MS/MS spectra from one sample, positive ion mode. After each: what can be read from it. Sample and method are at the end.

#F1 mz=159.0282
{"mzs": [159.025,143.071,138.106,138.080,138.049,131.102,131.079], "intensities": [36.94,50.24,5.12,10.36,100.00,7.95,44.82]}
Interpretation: Tentative composition C5H4N4NaO+. Much of the strong signal is not assigned to this ion. RT = 20 s

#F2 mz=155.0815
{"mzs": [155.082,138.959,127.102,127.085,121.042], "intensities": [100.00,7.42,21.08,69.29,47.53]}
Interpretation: Tentative composition C7H11N2O2+. This scan alone may not settle the call. RT = 24 s

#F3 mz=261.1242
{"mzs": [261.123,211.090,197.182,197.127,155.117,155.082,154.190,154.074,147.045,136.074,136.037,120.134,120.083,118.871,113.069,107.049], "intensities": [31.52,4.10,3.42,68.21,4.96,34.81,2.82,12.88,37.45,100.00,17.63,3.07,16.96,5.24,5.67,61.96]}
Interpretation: Composition C14H17N2O3+; not identified further. RT = 86 s

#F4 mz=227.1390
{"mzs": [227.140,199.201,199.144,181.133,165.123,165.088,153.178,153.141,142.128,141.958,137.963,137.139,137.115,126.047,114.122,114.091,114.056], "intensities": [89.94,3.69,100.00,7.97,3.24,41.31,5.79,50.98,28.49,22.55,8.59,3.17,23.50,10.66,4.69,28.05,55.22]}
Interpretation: Tentative composition C11H19N2O3+. Estimated probability 0.65. RT = 95 s.
Peaks: m/z 114.056 C5H8NO2+ (loss of C6H11NO); m/z 114.091 C6H12NO+ (loss of C5H7NO2); m/z 126.047 C10H6+•; m/z 181.133 C10H17N2O+ (loss of CH2O2); m/z 199.144 C10H19N2O2+ (loss of CO); m/z 227.140 C11H19N2O3+ precursor
Structure candidates for C11H18N2O3 [M+H]+, most likely first: cyclo(L-Leu-L-4-Hyp), CC(C)CC1NC(=O)C2CC(O)CN2C1=O: 13%; CC(C)CC1N=C(O)C2CCC(O)N2C1=O: 6%; cyclo(2-Hydroxy-Pro-Leu), CC(C)CC1NC(=O)C2(O)CCCN2C1=O: 5%; not listed: 76%

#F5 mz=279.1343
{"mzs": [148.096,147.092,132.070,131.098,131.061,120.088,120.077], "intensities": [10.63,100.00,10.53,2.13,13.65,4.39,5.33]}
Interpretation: [M+H]+ of C14H18N2O4, probably alpha-ribazole, Cc1cc2ncn(C3OC(CO)C(O)C3O)c2cc1C. Likely class: Nucleoside and nucleotide analogues. Estimated probability 0.81. RT = 98 s.
Peaks: m/z 131.061 C8H7N2+ (loss of C6H12O4); m/z 147.092 C9H11N2+ (piece *n1cnc2cc(C)c(C)cc21)
Structure candidates for C14H18N2O4 [M+H]+, most likely first: alpha-ribazole, Cc1cc2ncn(C3OC(CO)C(O)C3O)c2cc1C: 81%; not listed: 19%

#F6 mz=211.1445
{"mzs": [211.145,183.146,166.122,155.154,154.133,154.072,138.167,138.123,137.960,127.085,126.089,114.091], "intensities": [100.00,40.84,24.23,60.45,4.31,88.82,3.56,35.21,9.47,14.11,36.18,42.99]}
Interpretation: [M+H]+ of C11H18N2O2; a weak lead is Cyclo(proline-leucine), CC(C)CC1NC(=O)C2CCCN2C1=O or something close to it. Likely class: Carboxylic acids and derivatives. Estimated probability 0.57. RT = 100 s.
Peaks: m/z 114.091 C6H12NO+ (loss of C5H7NO); m/z 127.085 C6H11N2O+ (loss of C5H8O); m/z 154.072 C7H10N2O2+•; m/z 155.154 C9H19N2+ (loss of C2O2); m/z 166.122 C10H16NO+ (loss of CH3NO); m/z 211.145 C11H19N2O2+ precursor
Structure candidates for C11H18N2O2 [M+H]+, most likely first: Cyclo(proline-leucine), CC(C)CC1NC(=O)C2CCCN2C1=O: 41%; CCCCC1NC(=O)C2CCCN2C1=O: 3%; not listed: 56%

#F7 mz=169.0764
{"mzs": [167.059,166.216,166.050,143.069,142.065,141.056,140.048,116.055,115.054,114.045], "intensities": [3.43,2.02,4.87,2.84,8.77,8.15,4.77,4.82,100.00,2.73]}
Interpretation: [M+H]+ of C11H8N2; best candidate, uncertain: Norharman, c1ccc2c(c1)[nH]c1cnccc12. Likely class: Indoles and derivatives. Estimated probability 0.58. RT = 108 s.
Peaks: m/z 115.054 C9H7+ (loss of C2H2N2); m/z 140.048 C10H6N+ (loss of CH3N); m/z 142.065 C10H8N+ (loss of HCN)
Structure candidates for C11H8N2 [M+H]+, most likely first: Norharman, c1ccc2c(c1)[nH]c1cnccc12: 58%; 5-Carboline, c1ccc2c(c1)[nH]c1ccncc12: 5%; not listed: 37%

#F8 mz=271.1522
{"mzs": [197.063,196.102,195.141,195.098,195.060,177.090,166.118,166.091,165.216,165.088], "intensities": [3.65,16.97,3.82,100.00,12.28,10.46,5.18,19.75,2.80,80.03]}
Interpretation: Formula: undetermined. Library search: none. RT = 112 s

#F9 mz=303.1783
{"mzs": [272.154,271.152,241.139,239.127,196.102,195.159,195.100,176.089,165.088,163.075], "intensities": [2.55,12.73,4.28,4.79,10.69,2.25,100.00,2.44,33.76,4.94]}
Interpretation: Tentative composition C11H23N6O4+. Likely class: Triazines. Estimated probability 0.81. RT = 115 s.
Peaks: m/z 165.088 C6H9N6+ (loss of C5H14O4); m/z 195.100 C9H13N3O2+•; m/z 241.139 C9H17N6O2+ (loss of C2H6O2); m/z 271.152 C10H19N6O3+ (loss of CH4O)

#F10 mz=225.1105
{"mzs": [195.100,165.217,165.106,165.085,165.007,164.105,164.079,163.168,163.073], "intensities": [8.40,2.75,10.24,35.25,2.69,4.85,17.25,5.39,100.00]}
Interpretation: [M+H]+ of C8H12N6O2; best candidate, uncertain: 2-[(2,6-diaminopurin-9-yl)methoxy]ethanol, Nc1nc(N)c2ncn(COCCO)c2n1. This scan alone may not settle the call. Estimated probability 0.60. RT = 128 s.
Peaks: m/z 163.073 C6H7N6+ (loss of C2H6O2); m/z 195.100 C7H11N6O+ (loss of CH2O)
Structure candidates for C8H12N6O2 [M+H]+, most likely first: 2-[(2,6-diaminopurin-9-yl)methoxy]ethanol, Nc1nc(N)c2ncn(COCCO)c2n1: 60%; not listed: 40%

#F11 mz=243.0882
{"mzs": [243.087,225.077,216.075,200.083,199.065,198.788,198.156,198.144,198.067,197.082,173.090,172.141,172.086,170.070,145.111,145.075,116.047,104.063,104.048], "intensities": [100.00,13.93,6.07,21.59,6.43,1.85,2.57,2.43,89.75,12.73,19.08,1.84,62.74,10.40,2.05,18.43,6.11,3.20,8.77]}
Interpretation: Composition C12H11N4O2+; not identified further. This scan alone may not settle the call. Estimated probability 0.98. RT = 131 s.
Peaks: m/z 145.075 C9H9N2+ (loss of C3H2N2O2); m/z 170.070 C10H8N3+ (loss of C2H3NO2); m/z 172.086 C10H10N3+ (loss of C2HNO2); m/z 197.082 C11H9N4+ (loss of CH2O2); m/z 200.083 C11H10N3O+ (loss of HNCO); m/z 216.075 C11H10N3O2+ (loss of HCN); m/z 225.077 C12H9N4O+ (loss of H2O); m/z 243.087 C12H11N4O2+ precursor

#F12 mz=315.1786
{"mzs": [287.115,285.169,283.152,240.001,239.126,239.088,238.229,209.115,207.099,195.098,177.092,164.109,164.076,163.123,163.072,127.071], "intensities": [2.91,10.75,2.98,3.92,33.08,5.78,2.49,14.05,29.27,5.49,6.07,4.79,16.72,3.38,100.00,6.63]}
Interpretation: Formula: undetermined. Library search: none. RT = 138 s

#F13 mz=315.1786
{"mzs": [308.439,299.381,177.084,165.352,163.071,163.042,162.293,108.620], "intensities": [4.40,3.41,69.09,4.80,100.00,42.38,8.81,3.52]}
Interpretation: Tentative composition C12H23N6O4+. Another ion of the same compound would help confirm this. RT = 139 s

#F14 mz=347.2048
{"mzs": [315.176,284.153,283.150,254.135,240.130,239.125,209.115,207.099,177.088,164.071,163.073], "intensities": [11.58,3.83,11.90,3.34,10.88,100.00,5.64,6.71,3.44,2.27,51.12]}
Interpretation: [M+H]+ of C13H26N6O5; best candidate, uncertain: COCNc1nc(N(COC)COC)nc(N(COC)COC)n1. Likely class: Triazines. Estimated probability 0.68. RT = 143 s.
Peaks: m/z 163.073 C6H7N6+ (loss of C7H20O5); m/z 239.125 C11H17N3O3+•; m/z 283.150 C11H19N6O3+ (loss of C2H8O2); m/z 315.176 C12H23N6O4+ (loss of CH4O)
Structure candidates for C13H26N6O5 [M+H]+, most likely first: COCNc1nc(N(COC)COC)nc(N(COC)COC)n1: 68%; not listed: 32%

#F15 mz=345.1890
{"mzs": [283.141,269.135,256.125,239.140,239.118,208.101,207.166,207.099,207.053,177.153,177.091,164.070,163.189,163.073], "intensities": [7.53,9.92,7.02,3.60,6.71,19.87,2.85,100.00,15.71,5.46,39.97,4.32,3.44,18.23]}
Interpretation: Formula: undetermined. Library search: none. RT = 145 s

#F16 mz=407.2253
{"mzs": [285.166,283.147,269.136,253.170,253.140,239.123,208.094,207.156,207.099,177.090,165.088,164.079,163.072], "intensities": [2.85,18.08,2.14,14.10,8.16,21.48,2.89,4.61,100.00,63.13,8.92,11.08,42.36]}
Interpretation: Ion C15H31N6O7+, likely [M+H]+ of C15H30N6O7; structure open. Estimated probability 0.73. RT = 155 s.
Peaks: m/z 177.090 C11H13O2+; m/z 207.099 C8H11N6O+; m/z 207.156 C6H19N6O2+; m/z 239.123 C8H19N2O6+ (loss of C7H12N4O); m/z 253.140 C9H21N2O6+ (loss of C6H10N4O)
Structure candidates for C15H30N6O7 [M+H]+, most likely first: COCOCN(COC)c1nc(N(CO)COC)nc(N(COC)COC)n1: 49%; not listed: 51%

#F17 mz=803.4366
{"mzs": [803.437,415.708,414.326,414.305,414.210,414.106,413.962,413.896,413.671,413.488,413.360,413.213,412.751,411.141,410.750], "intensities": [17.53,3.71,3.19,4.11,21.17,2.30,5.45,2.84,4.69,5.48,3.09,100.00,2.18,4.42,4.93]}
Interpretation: [2M+Na]+ of C15H30N6O6, probably Hexa(methoxymethyl)melamine, COCN(COC)c1nc(N(COC)COC)nc(N(COC)COC)n1. Another ion of the same compound would help confirm this. Estimated probability 0.77. RT = 168 s

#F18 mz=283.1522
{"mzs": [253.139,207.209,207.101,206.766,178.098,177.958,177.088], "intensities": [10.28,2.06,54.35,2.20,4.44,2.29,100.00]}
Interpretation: Neutral losses: CH2O to 253.139. Formula: undetermined. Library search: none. RT = 168 s

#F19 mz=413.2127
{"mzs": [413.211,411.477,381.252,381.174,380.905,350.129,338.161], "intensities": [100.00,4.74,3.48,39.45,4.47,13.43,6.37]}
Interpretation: Composition C15H30N6NaO6+; not identified further. Another ion of the same compound would help confirm this. RT = 171 s

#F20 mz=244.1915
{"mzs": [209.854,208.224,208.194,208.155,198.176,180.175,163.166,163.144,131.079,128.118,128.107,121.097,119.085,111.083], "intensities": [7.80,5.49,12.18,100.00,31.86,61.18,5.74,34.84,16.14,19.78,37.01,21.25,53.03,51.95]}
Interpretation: Tentative composition C13H26NO3+. Much of the strong signal is not assigned to this ion. RT = 173 s

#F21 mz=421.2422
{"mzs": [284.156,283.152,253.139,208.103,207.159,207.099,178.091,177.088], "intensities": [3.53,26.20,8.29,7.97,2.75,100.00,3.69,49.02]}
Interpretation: [M+H]+ of C16H32N6O7, probably COCOCN(COC)c1nc(N(COC)COC)nc(N(COC)COC)n1. Likely class: Organonitrogen compounds. Estimated probability 0.76. RT = 174 s.
Peaks: m/z 207.099 C8H11N6O+; m/z 253.139 C9H21N2O6+ (loss of C7H12N4O)
Structure candidates for C16H32N6O7 [M+H]+, most likely first: COCOCN(COC)c1nc(N(COC)COC)nc(N(COC)COC)n1: 76%; not listed: 24%

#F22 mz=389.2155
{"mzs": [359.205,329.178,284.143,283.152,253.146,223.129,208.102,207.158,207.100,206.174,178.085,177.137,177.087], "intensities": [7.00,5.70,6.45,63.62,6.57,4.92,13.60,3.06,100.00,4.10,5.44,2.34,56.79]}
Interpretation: Ion C15H29N6O6+, likely [M+H]+ of C15H28N6O6; structure open. Estimated probability 0.75. RT = 174 s.
Peaks: m/z 178.085 C10H12NO2+; m/z 206.174 C10H24NO3+ (loss of C5H5N5O3); m/z 359.205 C14H27N6O5+ (loss of CH2O)
Structure candidates for C15H28N6O6 [M+H]+, most likely first: COCN(COC)c1nc(N(COC)COC)nc(N2COC(C)OC2)n1: 9%; COCN(CC=O)c1nc(N(COC)COC)nc(N(COC)COC)n1: 6%; not listed: 85%

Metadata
Sample origin: Salinispora fenicalii
Mass spectrometer: 6520 Quadrupole Time-of-Flight LC/MS
Preparation in this study: Cultures grown in A1 medium, extracted with ethyl acetate at day 7 and 12; LC-MS on an Agilent 6520 Q-TOF, positive ionization.
Sample: time: day 7; strain: CNR_942; setting: isolation site: Palau; extract: ethyl acetate; medium: A1 medium
Data set: Salinispora chemotyping project
Keywords: salinispora
